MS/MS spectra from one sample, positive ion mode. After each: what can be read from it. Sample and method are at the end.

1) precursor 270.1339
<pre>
109.0650, 0.07 C7H9O+
124.0758, 0.12 C7H10NO+
150.0910, 0.07 C9H12NO+
154.0864, 0.09 C8H12NO2+
157.1013, 0.19 C12H13+
164.0698, 0.10
171.1168, 0.11
175.1119, 0.11 C12H15O+
178.0857, 0.22 C10H12NO2+
180.1021, 0.08 C10H14NO2+
188.0348, 0.08
189.1274, 0.19
192.1012, 0.08 C11H14NO2+
196.0969, 0.60 C10H14NO3+
199.1119, 0.20
202.1183, 0.24
206.0814, 0.20 C11H12NO3+
210.1129, 0.17 C11H16NO3+
217.1227, 1.00
220.0964, 0.08 C12H14NO3+
220.1317, 0.06
224.1304, 0.07
235.1332, 0.39
238.1076, 0.66 C12H16NO4+
238.1421, 0.09
252.1241, 0.17 C13H18NO4+
253.1432, 0.16
270.1340, 0.35 precursor
</pre>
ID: Composition C13H20NO5+; not identified further. This scan alone may not settle the call. RT = 294 s

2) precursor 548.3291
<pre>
87.0442, 0.06 C4H7O2+
89.0598, 0.40 C4H9O2+ (piece *CCOCCO)
117.0547, 1.00 C5H9O3+
133.0860, 0.26 C6H13O3+ (piece *CCOCCOCCO)
161.0810, 0.10 C7H13O4+
177.1123, 0.07 C8H17O4+ (piece *CCOCCOCCOCCO)
</pre>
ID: [M+NH4]+ of C23H46O13, probably COC(=O)COCCOCCOCCOCCOCCOCCOCCOCCOCCOCCO. Likely class: Carboxylic acids and derivatives. RT = 294 s.
Structure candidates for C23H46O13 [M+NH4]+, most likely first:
  COC(=O)COCCOCCOCCOCCOCCOCCOCCOCCOCCOCCO: 0.73
  O=C(O)CCOCCOCCOCCOCCOCCOCCOCCOCCOCCOCCO: 0.04
  none of these: 0.23

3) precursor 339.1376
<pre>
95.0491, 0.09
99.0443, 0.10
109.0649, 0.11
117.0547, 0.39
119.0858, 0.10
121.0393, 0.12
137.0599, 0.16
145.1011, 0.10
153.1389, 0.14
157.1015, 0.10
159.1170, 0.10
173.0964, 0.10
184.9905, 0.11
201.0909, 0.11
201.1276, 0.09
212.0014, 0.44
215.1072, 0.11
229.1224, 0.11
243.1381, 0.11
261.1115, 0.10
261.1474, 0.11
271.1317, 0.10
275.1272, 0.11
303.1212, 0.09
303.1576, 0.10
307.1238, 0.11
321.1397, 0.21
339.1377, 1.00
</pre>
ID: By mass alone: 159.1170 C12H15+, 157.1015 C12H13+, 153.1389 C9H17N2+, 137.0599 C8H9O2+, 121.0393 C6H5N2O+, 119.0858 C9H11+, 117.0547 C5H9O3+, 109.0649 C7H9O+, 99.0443 C5H7O2+, 95.0491 C6H7O+. Formula: undetermined. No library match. RT = 295 s

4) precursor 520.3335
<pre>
87.0442, 1.00 C4H7O2+
89.0598, 0.28 C4H9O2+ (piece *CCOCCO)
95.0492, 0.05 C6H7O+
113.0598, 0.20 C6H9O2+
131.0704, 0.14 C6H11O3+
133.0860, 0.19 C6H13O3+ (piece *CCOCCOCCO)
157.0863, 0.05 C8H13O3+
175.0968, 0.07 C8H15O4+
177.1123, 0.05 C8H17O4+ (piece *CCOCCOCCOCCO)
</pre>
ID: [M+NH4]+ of C22H46O12, probably undecaethylene glycol, OCCOCCOCCOCCOCCOCCOCCOCCOCCOCCOCCO. Likely class: Organooxygen compounds. RT = 296 s.
Structure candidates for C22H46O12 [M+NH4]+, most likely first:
  undecaethylene glycol, OCCOCCOCCOCCOCCOCCOCCOCCOCCOCCOCCO: 0.71
  none of these: 0.29

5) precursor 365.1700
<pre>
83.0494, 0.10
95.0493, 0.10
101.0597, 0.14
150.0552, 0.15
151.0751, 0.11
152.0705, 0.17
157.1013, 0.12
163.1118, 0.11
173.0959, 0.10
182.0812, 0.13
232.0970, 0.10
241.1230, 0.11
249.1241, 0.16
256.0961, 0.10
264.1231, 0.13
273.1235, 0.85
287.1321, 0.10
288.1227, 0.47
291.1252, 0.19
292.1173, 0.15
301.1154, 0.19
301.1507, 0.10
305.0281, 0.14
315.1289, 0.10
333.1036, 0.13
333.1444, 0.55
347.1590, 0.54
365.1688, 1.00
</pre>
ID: Likely metal adduct ion. RT = 296 s

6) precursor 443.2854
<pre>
81.0703, 0.31 C6H9+
87.0443, 0.27 C4H7O2+
89.0599, 1.00 C4H9O2+
95.0492, 0.16 C6H7O+
99.0443, 0.26 C5H7O2+
99.0806, 0.37 C6H11O+
105.0700, 0.16 C8H9+
107.0857, 0.19 C8H11+
109.0647, 0.17 C7H9O+
111.0443, 0.18 C6H7O2+
117.0550, 0.17 C5H9O3+
131.0858, 0.15
133.0861, 0.99 C6H13O3+
135.0808, 0.20 C9H11O+
143.1073, 0.45 C8H15O2+
159.0808, 0.15 C11H11O+
161.0965, 0.15 C11H13O+
167.0705, 0.17 C9H11O3+
175.0757, 0.18 C11H11O2+
199.1115, 0.16 C14H15O+
217.0863, 0.19 C13H13O3+
259.0967, 0.16
301.1073, 0.15
319.1194, 0.17
347.1133, 0.19
361.1309, 0.15
393.1203, 0.18
408.1345, 0.19
</pre>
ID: Likely formula C20H42O10 ([M+H]+, ion C20H43O10+). Likely class: Organooxygen compounds. This scan alone may not settle the call. RT = 297 s.
Structure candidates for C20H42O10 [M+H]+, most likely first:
  CCC(CO)(COCCOCCOCCO)COCCOCCOCCOCCO (in silico): 0.07
  CCC(COCCOCCO)(COCCOCCO)COCCOCCOCCO: 0.05
  CCC(O)COCCOCCOCCOCCOCCOCCOCCOCCO: 0.03
  OCCOCCOCCOCCOCCCCC(O)COCCOCCOCCO (in silico): 0.03
  none of these: 0.82

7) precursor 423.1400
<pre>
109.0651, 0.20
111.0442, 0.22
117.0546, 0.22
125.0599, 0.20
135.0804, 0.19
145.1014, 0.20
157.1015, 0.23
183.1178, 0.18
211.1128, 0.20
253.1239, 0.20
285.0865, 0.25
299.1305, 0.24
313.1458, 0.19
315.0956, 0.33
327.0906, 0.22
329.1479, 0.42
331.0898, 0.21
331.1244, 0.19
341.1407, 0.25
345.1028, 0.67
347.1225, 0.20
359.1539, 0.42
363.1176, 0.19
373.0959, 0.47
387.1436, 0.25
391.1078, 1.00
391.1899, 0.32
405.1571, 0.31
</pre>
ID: Best ion formula, uncertain: C19H23N2O9+. This scan alone may not settle the call. RT = 298 s

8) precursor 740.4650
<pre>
87.0442, 0.18 C4H7O2+
89.0598, 1.00 C4H9O2+ (piece *CCOCCO)
131.0704, 0.05 C6H11O3+
133.0860, 0.62 C6H13O3+ (piece *CCOCCOCCO)
177.1123, 0.16 C8H17O4+ (piece *CCOCCOCCOCCO)
</pre>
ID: [M+NH4]+ of C32H66O17, probably HO-PEG16-OH, OCCOCCOCCOCCOCCOCCOCCOCCOCCOCCOCCOCCOCCOCCOCCOCCO. Likely class: Organooxygen compounds. RT = 298 s.
Structure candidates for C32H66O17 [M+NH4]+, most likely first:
  HO-PEG16-OH, OCCOCCOCCOCCOCCOCCOCCOCCOCCOCCOCCOCCOCCOCCOCCOCCO: 0.84
  none of these: 0.16

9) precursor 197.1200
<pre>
81.0701, 0.05 C6H9+
91.0542, 0.07 C7H7+
93.0700, 0.14 C7H9+
95.0492, 0.12 C6H7O+
95.0856, 0.08 C7H11+
105.0700, 0.10 C8H9+
107.0856, 0.34 C8H11+
109.0649, 0.15 C7H9O+
109.1013, 0.10 C8H13+
113.0597, 0.04 C6H9O2+
119.0856, 0.17 C9H11+
121.0649, 0.12 C8H9O+
123.0442, 0.07 C7H7O2+
123.0805, 0.12 C8H11O+
133.1013, 0.34 C10H13+
135.1169, 0.53 C10H15+
137.0235, 0.14
137.0599, 0.30 C8H9O2+
137.0961, 0.21 C9H13O+
141.0547, 0.05 C7H9O3+
151.0757, 0.05 C9H11O2+
151.1119, 0.07 C10H15O+
161.0963, 0.30 C11H13O+
165.0549, 0.13
165.0913, 0.09 C10H13O2+
179.1068, 1.00 C11H15O2+
183.1136, 0.08
197.1171, 0.93 precursor
</pre>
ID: Likely formula C11H16O3 ([M+H]+, ion C11H17O3+). RT = 300 s.
Structure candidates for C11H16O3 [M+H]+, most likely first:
  Loliolide, CC1(C)CC(O)CC2(C)OC(=O)C=C12: 0.29
  none of these: 0.71

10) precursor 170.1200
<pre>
95.0855, 0.04 C7H11+
110.0601, 0.05 C6H8NO+
110.0966, 0.13 C7H12N+
138.0915, 1.00 C8H12NO+
152.0424, 0.05
170.1177, 0.44 precursor
</pre>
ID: Likely formula C9H15NO2 ([M+H]+, ion C9H16NO2+). RT = 301 s

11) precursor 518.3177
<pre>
81.0701, 0.10 C6H9+
83.0493, 0.06 C5H7O+
87.0442, 0.74 C4H7O2+
89.0598, 1.00 C4H9O2+
95.0493, 0.09 C6H7O+
99.0442, 0.48 C5H7O2+
99.0806, 0.08 C6H11O+
103.0391, 0.20 C4H7O3+
111.0442, 0.10 C6H7O2+
117.0547, 0.99 C5H9O3+
125.0604, 0.07 C7H9O2+
127.0755, 0.25 C7H11O2+
131.0704, 0.22 C6H11O3+
133.0860, 0.67 C6H13O3+
137.0601, 0.07 C8H9O2+
143.0704, 0.07 C7H11O3+
147.0654, 0.10 C6H11O4+
153.0546, 0.06 C8H9O3+
155.0708, 0.07 C8H11O3+
157.0863, 0.15 C8H13O3+
161.0810, 0.08 C7H13O4+
175.0968, 0.06 C8H15O4+
177.1128, 0.16 C8H17O4+
191.0916, 0.09 C8H15O5+
201.1126, 0.09 C10H17O4+
447.3489, 0.07
465.1768, 0.07
483.2812, 0.09 C22H43O11+
</pre>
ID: Likely formula C22H44O12 ([M+NH4]+, ion C22H48NO12+). RT = 301 s

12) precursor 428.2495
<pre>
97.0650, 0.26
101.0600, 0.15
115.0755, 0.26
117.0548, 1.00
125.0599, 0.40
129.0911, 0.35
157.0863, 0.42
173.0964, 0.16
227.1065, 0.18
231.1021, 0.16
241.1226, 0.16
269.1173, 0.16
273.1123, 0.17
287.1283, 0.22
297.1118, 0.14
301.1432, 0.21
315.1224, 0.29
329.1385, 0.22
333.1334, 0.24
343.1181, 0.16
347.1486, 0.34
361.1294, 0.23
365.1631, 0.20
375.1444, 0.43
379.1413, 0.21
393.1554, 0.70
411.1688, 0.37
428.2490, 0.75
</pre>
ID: Likely formula C18H34O10 ([M+NH4]+, ion C18H38NO10+). Much of the strong signal is not assigned to this ion. RT = 302 s

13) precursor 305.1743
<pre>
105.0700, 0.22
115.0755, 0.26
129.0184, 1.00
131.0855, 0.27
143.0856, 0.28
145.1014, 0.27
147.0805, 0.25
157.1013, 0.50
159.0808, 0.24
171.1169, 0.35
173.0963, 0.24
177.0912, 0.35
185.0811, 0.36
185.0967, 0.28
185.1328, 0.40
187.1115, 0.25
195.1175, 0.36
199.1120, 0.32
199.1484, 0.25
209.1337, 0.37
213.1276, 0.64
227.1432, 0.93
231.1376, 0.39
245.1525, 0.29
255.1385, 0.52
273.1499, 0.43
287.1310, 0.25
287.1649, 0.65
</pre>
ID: Losses from the precursor: H2O to 287.1649, C2H4O2 to 245.1525. Tentative formulas, best first: C18H25O4+ (score 0.87, explains 86%). Under C18H25O4+: fragment formulas: 287.1649 C18H23O3+, 255.1385 C17H19O2+, 231.1376 C15H19O2+, 227.1432 C16H19O+, 213.1276 C15H17O+, 209.1337 C16H17+, 199.1484 C15H19+, 199.1120 C14H15O+, 195.1175 C15H15+, 187.1115 C13H15O+, 185.1328 C14H17+, 185.0967 C13H13O+, 185.0811 C9H13O4+, 177.0912 C11H13O2+, 173.0963 C12H13O+, 171.1169 C13H15+, 159.0808 C11H11O+, 157.1013 C12H13+, 147.0805 C10H11O+, 143.0856 C11H11+, 129.0184 C5H5O4+, 115.0755 C6H11O2+, 105.0700 C8H9+. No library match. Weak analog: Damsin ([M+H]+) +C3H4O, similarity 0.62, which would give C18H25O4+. RT = 302 s

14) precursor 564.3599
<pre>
87.0442, 1.00 C4H7O2+
89.0597, 0.33 C4H9O2+ (piece *CCOCCO)
95.0491, 0.05 C6H7O+
113.0597, 0.27 C6H9O2+
117.0910, 0.04 C6H13O2+
131.0704, 0.13 C6H11O3+
133.0860, 0.19 C6H13O3+ (piece *CCOCCOCCO)
157.0861, 0.05 C8H13O3+
175.0966, 0.05 C8H15O4+
177.1122, 0.05 C8H17O4+ (piece *CCOCCOCCOCCO)
</pre>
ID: [M+NH4]+ of C24H50O13, probably dodecaethylene glycol, OCCOCCOCCOCCOCCOCCOCCOCCOCCOCCOCCOCCO. Likely class: Organooxygen compounds. RT = 303 s.
Structure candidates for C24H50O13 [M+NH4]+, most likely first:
  dodecaethylene glycol, OCCOCCOCCOCCOCCOCCOCCOCCOCCOCCOCCOCCO: 0.86
  none of these: 0.14

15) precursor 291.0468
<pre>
84.0446, 0.10 C4H6NO+
96.0443, 0.04 C5H6NO+
109.0524, 0.08
112.0394, 0.20 C5H6NO2+
130.0500, 0.73 C5H8NO3+
135.0806, 0.04 C9H11O+
140.0166, 0.28 C6H6NOS+
142.0326, 0.06 C6H8NOS+
142.0499, 0.11 C6H8NO3+
145.0497, 0.17 C6H9O4+
147.0554, 0.06
168.0116, 0.09 C7H6NO2S+
188.0201, 0.17 C7H10NOS2+
197.0561, 0.05 C8H9N2O4+
208.0099, 0.06 C6H10NO3S2+
243.0437, 1.00 C9H11N2O4S+
</pre>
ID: Likely formula C10H14N2O4S2 ([M+H]+, ion C10H15N2O4S2+). Likely class: Carboxylic acids and derivatives. RT = 303 s

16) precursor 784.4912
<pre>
87.0442, 0.21 C4H7O2+
89.0598, 1.00 C4H9O2+ (piece *CCOCCO)
131.0704, 0.06 C6H11O3+
133.0860, 0.63 C6H13O3+ (piece *CCOCCOCCO)
177.1123, 0.16 C8H17O4+ (piece *CCOCCOCCOCCO)
</pre>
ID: [M+NH4]+ of C34H70O18, probably HO-PEG17-OH, OCCOCCOCCOCCOCCOCCOCCOCCOCCOCCOCCOCCOCCOCCOCCOCCOCCO. Likely class: Organooxygen compounds. RT = 305 s.
Structure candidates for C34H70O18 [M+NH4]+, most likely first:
  HO-PEG17-OH, OCCOCCOCCOCCOCCOCCOCCOCCOCCOCCOCCOCCOCCOCCOCCOCCOCCO: 0.87
  none of these: 0.13

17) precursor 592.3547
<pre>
87.0442, 0.07 C4H7O2+
89.0598, 0.43 C4H9O2+ (piece *CCOCCO)
117.0547, 1.00 C5H9O3+
133.0861, 0.29 C6H13O3+ (piece *CCOCCOCCO)
161.0811, 0.12 C7H13O4+
177.1124, 0.08 C8H17O4+ (piece *CCOCCOCCOCCO)
</pre>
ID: [M+NH4]+ of C25H50O14, probably COC(=O)COCCOCCOCCOCCOCCOCCOCCOCCOCCOCCOCCO. Likely class: Carboxylic acids and derivatives. RT = 306 s.
Structure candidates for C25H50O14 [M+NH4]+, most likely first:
  COC(=O)COCCOCCOCCOCCOCCOCCOCCOCCOCCOCCOCCO: 0.74
  none of these: 0.26

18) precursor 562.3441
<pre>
87.0442, 1.00 C4H7O2+
89.0599, 0.47 C4H9O2+
113.0597, 0.04 C6H9O2+
117.0545, 0.04 C5H9O3+
127.0755, 0.35 C7H11O2+
131.0702, 0.06 C6H11O3+
133.0861, 0.33 C6H13O3+
157.0861, 0.15 C8H13O3+
177.1123, 0.10 C8H17O4+
201.1122, 0.12 C10H17O4+
245.1387, 0.04 C12H21O5+
527.3081, 0.09 C24H47O12+
</pre>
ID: Likely formula C24H48O13 ([M+NH4]+, ion C24H52NO13+). RT = 307 s

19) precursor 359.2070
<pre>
81.0701, 0.17 C6H9+
93.0699, 0.19 C7H9+
105.0699, 0.17 C8H9+
115.0754, 0.34 C6H11O2+
131.0856, 0.40
143.0856, 0.20 C11H11+
147.0805, 0.31 C10H11O+
157.1012, 0.22 C12H13+
159.0806, 0.29 C11H11O+
177.0911, 0.22 C11H13O2+
183.1168, 0.19 C14H15+
185.1325, 0.22 C14H17+
195.1170, 0.36 C15H15+
197.1325, 0.24 C15H17+
199.1483, 0.18 C15H19+
209.1326, 0.82 C16H17+
213.1274, 0.43 C15H17O+
215.1432, 0.27 C15H19O+
225.1277, 0.21 C16H17O+
227.1432, 0.92 C16H19O+
237.1275, 0.30
243.1380, 0.22 C16H19O2+
245.1535, 0.15 C16H21O2+
255.1380, 1.00 C17H19O2+
269.1536, 0.19 C18H21O2+
273.1484, 0.20 C17H21O3+
287.1639, 0.74 C18H23O3+
305.1745, 0.16 C18H25O4+
</pre>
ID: Best ion formula, uncertain: C18H31O7+. RT = 307 s

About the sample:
Source given for the study: environmental samples
Instrument: Q Exactive
Material: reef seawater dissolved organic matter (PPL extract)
Setting: coral reef, Moorea
Extract: solid-phase extraction (PPL)
Dataset: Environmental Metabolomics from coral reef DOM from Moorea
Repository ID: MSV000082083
